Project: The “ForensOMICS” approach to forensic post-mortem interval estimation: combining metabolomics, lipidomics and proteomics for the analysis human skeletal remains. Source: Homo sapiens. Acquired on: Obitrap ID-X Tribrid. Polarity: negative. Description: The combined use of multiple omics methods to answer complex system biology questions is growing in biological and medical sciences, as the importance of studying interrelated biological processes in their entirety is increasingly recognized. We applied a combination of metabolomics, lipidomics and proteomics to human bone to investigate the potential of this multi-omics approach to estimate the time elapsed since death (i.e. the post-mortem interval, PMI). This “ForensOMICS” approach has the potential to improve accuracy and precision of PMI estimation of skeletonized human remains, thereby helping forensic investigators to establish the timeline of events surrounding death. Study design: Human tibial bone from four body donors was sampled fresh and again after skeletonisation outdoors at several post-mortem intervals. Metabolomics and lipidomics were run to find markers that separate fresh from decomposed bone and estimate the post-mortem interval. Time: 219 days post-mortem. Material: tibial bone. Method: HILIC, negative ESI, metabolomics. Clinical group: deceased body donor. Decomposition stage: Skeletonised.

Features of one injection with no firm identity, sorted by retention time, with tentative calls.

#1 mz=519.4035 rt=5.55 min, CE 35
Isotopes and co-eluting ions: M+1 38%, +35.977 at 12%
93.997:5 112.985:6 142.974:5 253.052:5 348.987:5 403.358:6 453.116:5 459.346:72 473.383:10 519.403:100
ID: Tentative composition C32H55O5-. A better scan would help confirm this. (p = 0.71).
Fragment ions: 403.358 = C27H47O2- (loss of C5H8O3) | 459.346 = C29H47O4- (loss of C3H8O) | 519.403 = C32H55O5- precursor

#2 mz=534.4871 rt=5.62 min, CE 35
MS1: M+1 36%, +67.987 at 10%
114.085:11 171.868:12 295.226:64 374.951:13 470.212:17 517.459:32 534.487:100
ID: Losses from the precursor: NH3 to 517.459. Tentative formulas, best first: C34H64NO3-, score 0.83. The first would be C34H65NO3 as [M-H]-. Assuming C34H64NO3-: peaks explained: 517.459 C34H61O3-, 295.226 C18H31O3-. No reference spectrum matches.

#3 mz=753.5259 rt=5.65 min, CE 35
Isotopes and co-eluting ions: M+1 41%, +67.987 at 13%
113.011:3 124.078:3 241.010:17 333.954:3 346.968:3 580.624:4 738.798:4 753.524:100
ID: Likely formula C37H72N2O6 ([M+CF3COO]-, ion C39H72F3N2O8-). This ion alone may not settle the call. (p = 0.76)

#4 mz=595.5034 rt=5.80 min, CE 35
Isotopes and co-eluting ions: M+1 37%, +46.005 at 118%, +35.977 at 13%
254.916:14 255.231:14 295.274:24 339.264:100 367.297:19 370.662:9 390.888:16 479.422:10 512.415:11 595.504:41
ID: [M-H]- of C35H68N2O5; a weak lead is CCCCCCCCCCCCCCCC(=O)OC(CCCCCC)CCCCCCC(=O)NC(CCCN)C(=O)O or something close to it. Likely class: Carboxylic acids and derivatives. (p = 0.52).
Candidates for C35H68N2O5 [M-H]-, with the chance of each: CCCCCCCCCCCCCCCC(=O)OC(CCCCCC)CCCCCCC(=O)NC(CCCN)C(=O)O: 0.28 | CCCCCCCCCCCCCCCC(=O)OC(CCCCCCCCCCC)CC(=O)NC(CCCN)C(=O)O (in silico): 0.07 | something else: 0.65
Fragment ions: 255.231 = C16H31O2- | 295.274 = C18H35N2O- | 339.264 = C19H35N2O3- | 367.297 = C21H39N2O3- | 595.504 = C35H67N2O5- precursor

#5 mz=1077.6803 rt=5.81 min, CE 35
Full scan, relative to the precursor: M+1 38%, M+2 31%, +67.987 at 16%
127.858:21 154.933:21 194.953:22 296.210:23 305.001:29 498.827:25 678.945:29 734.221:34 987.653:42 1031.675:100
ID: Losses from the precursor: CH2O2 to 1031.675. No formula scored well. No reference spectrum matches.

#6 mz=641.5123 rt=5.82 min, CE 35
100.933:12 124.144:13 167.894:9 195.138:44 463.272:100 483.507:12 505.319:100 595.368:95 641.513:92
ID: Composition C36H69N2O7-; not identified further. This ion alone may not settle the call. Much of the strong signal is not assigned to this ion. The spectrum may be mixed.

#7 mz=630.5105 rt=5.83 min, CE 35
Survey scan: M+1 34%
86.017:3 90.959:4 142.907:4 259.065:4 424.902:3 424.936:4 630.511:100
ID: Likely inorganic or metal-containing ion. (p = 0.65)

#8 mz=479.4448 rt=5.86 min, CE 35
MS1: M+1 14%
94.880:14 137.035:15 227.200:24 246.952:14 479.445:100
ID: Tentative composition C31H59O3-. A better scan would help confirm this.

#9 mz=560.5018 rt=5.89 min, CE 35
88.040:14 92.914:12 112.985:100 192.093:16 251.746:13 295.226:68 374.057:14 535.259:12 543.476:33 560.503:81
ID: Losses from the precursor: NH3 to 543.476. No formula scored well. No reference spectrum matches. The spectrum may be mixed.

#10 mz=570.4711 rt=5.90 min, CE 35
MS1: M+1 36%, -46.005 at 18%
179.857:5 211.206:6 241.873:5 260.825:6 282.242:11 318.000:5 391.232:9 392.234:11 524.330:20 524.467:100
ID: Tentative composition C33H64NO6-. (p = 0.71).
Fragment ions: 211.206 = C14H27O- | 282.242 = C17H32NO2- | 524.467 = C32H62NO4- (loss of CH2O2)

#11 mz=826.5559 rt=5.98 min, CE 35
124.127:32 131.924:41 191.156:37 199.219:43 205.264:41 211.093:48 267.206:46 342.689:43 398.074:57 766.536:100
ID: Likely the lipid PE 38:4 (C43H78NO8P, [M+CH3COO]-). Much of the strong signal is not assigned to this ion.

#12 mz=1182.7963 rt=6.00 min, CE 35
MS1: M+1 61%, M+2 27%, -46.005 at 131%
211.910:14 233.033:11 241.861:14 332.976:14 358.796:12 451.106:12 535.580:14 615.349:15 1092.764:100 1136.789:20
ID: Losses from the precursor: CH2O2 to 1136.789. No formula scored well. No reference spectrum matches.

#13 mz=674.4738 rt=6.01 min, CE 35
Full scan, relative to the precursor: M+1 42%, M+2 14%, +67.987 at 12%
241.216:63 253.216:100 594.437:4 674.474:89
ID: Tentatively the lipid PE 31:1 (C36H70NO8P, [M-H]-). (p = 0.64).
Fragment ions: 241.216 = C15H29O2- | 253.216 = C16H29O2- | 674.474 = C36H69NO8P- precursor

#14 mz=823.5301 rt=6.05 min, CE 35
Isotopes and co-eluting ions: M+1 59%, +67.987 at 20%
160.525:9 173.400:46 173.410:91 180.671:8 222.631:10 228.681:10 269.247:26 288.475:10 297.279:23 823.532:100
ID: Tentative composition C42H80O13P-. A better scan would help confirm this. Much of the strong signal is not assigned to this ion.

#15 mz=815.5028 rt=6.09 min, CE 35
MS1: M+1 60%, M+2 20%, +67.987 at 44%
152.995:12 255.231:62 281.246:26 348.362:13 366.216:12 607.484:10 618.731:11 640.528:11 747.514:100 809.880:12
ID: Tentative composition C41H77NaO12P-.
Fragment ions: 255.231 = C16H31O2-
